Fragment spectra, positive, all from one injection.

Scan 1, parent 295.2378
110.0841	4
151.1216	3
209.2010	95	C13H25N2+ (loss of C4H6O2)
210.2045	8
295.2368	100	C17H31N2O2+ (precursor)
-> Likely formula C17H30N2O2 ([M+H]+, ion C17H31N2O2+). RT 5.0 min.

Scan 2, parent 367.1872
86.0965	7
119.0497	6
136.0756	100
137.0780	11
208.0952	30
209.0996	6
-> Small ions: 136.0756 C8H10NO+, 86.0965 C5H12N+. Formula: undetermined. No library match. RT 3.9 min.

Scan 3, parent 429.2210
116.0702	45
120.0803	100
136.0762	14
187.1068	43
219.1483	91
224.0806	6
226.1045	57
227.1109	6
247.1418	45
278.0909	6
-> Small ions: 120.0803 C8H10N+, 116.0702 C5H10NO2+. Formula: undetermined. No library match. RT 3.4 min.

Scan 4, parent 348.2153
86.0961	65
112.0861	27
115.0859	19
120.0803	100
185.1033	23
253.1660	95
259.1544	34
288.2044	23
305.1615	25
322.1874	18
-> Small ions: 120.0803 C8H10N+, 115.0859 C5H11N2O+, 112.0861 C5H10N3+, 86.0961 C5H12N+. Formula: undetermined. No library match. RT 4.4 min.

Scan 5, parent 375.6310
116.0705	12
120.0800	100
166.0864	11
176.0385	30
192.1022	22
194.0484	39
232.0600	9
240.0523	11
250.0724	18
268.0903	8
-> Small ions: 166.0864 C9H12NO2+, 120.0800 C8H10N+, 116.0705 C5H10NO2+. Formula: undetermined. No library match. RT 3.7 min.

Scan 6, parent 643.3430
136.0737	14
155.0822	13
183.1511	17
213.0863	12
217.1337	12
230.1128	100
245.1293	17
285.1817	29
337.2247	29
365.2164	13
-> Formula: undetermined. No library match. RT 5.0 min.

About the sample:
Source given for the study: food metagenome
Mass spectrometer: maXis
Extract: ethanol
Method: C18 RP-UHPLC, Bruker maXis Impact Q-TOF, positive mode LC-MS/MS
Material: food and beverage
Project: Global Foodomics dataset 3500
Tags: food
